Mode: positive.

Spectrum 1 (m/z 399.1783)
57.0705 (3, C4H9+), 71.0860 (4, C5H11+), 76.8958 (2), 85.1013 (4, C6H13+), 89.0605 (3), 101.0598 (10, C5H9O2+), 111.0443 (4, C6H7O2+), 129.0547 (4, C6H9O3+), 131.0207 (3), 226.9850 (3), 277.3115 (2), 280.1389 (3), 399.1785 (100, C21H28NaO6+ precursor)
Annotation: Best ion formula, uncertain: C21H28NaO6+. This scan alone may not settle the call. Retention 4.0 min.

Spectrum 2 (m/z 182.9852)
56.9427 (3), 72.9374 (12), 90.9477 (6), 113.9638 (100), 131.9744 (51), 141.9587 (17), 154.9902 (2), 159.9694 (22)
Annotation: Reads as inorganic or metal-containing ion. Retention 4.0 min.

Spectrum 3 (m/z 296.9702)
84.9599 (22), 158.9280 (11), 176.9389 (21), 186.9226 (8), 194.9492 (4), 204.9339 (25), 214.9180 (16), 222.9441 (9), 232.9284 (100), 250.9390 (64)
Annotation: Reads as inorganic or metal-containing ion. Retention 4.0 min.

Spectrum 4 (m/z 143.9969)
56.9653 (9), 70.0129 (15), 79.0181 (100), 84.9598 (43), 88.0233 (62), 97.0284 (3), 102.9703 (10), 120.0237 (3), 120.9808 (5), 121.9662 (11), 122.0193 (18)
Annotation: Reads as inorganic or metal-containing ion. This scan alone may not settle the call. Retention 4.1 min.

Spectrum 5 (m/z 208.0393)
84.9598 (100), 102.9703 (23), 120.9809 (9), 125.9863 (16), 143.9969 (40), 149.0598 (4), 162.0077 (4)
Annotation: Likely calcium adduct ion: CaC7H10N3O2+. Retention 4.1 min.

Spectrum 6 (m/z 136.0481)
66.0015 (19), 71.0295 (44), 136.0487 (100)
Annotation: The ion is C4H7N3NaO+. This ion alone may not settle the call. Retention 4.1 min.

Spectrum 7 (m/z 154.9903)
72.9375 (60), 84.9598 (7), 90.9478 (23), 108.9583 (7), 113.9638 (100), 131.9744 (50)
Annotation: Reads as inorganic or metal-containing ion. Retention 4.1 min.

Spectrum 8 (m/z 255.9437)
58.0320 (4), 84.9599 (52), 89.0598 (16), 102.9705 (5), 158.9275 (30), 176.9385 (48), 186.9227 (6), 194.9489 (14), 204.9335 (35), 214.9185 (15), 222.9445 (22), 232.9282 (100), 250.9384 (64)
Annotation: Reads as inorganic or metal-containing ion. Retention 4.1 min.

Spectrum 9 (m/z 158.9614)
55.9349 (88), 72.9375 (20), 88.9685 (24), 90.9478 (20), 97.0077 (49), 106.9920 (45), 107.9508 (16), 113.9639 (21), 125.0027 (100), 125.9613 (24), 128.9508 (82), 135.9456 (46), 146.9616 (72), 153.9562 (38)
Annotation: Reads as inorganic or metal-containing ion. Retention 4.1 min.

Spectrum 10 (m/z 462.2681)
95.0856 (9, C7H11+), 126.0221 (100, C2H8NO3S+), 131.0858 (9, C10H11+), 159.1174 (8, C12H15+), 185.1328 (8, C14H17+), 199.1481 (19, C15H19+), 208.0643 (24, C7H14NO4S+), 209.1333 (34, C16H17+), 213.1647 (16, C16H21+), 227.1436 (31, C16H19O+), 227.1794 (17, C17H23+), 319.2432 (40, C24H31+ (C2H9NO4S lost)), 337.2524 (88, C24H33O+ (C2H7NO3S lost)), 462.2663 (67, C26H40NO4S+ precursor)
Annotation: Best ion formula, uncertain: C26H40NO4S+. Retention 4.1 min.

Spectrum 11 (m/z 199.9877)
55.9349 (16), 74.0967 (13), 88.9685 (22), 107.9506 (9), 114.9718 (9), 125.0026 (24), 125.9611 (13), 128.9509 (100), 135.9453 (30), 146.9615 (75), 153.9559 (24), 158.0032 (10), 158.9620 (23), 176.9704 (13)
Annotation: Reads as inorganic or metal-containing ion. Retention 4.2 min.

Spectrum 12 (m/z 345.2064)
81.0701 (5, C6H9+), 121.0649 (27, C8H9O+), 180.1023 (11), 306.9168 (5), 345.2064 (100, C21H29O4+ precursor)
Annotation: The ion is C21H29O4+. Retention 4.2 min.
Chance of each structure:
- Hydrocortisone, CC12CCC(=O)C=C1CCC1C2C(O)CC2(C)C1CCC2(O)C(=O)CO as [M+H-H2O]+ (30%)
- COc1ccc(C2OCC3(COC(C)=O)C(C)C=C(C)C2C3C)cc1 as [M+H]+ (3%)
- other (67%)

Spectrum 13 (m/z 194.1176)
58.0656 (19, C3H8N+ (C8H8O2 lost)), 89.0598 (1), 107.0494 (3, C7H7O+ (C4H9NO lost)), 135.0441 (57, C8H7O2+ (C3H9N lost)), 136.0483 (2), 194.1177 (100, C11H16NO2+ precursor)
Annotation: Tentatively (4-carboxyphenyl)methyl-trimethylazanium, C[N+](C)(C)Cc1ccc(C(=O)O)cc1 (C11H16NO2, [M]+). Retention 4.2 min.
Chance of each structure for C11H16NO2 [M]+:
- (4-carboxyphenyl)methyl-trimethylazanium, C[N+](C)(C)Cc1ccc(C(=O)O)cc1 (58%)
- (3-carboxyphenyl)methyl-trimethylazanium, C[N+](C)(C)Cc1cccc(C(=O)O)c1 (6%)
- other (36%)

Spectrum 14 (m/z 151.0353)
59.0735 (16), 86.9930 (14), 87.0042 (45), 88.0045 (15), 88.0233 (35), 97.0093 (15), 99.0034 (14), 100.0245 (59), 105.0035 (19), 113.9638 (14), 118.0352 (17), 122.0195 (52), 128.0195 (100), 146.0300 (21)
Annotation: Likely magnesium adduct ion: MgC5H7N2O2+. Retention 4.2 min.

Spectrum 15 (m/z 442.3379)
59.0497 (100, C3H7O+), 117.0911 (38, C6H13O2+), 118.0952 (2), 138.9034 (3), 175.1332 (16, C9H19O3+), 232.9281 (5), 266.9940 (3), 382.7328 (3), 384.2316 (3)
Annotation: Likely PPG (7), CC(O)COC(C)COC(C)COC(C)COC(C)COC(C)COC(C)CO (C21H44O8, [M+NH4]+). Retention 4.2 min.
Chance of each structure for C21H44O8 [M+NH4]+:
- PPG (7), CC(O)COC(C)COC(C)COC(C)COC(C)COC(C)COC(C)CO (84%)
- CC(O)COCC(C)OCC(C)OCC(C)OCC(C)OCC(C)OCC(C)O (3%)
- other (13%)
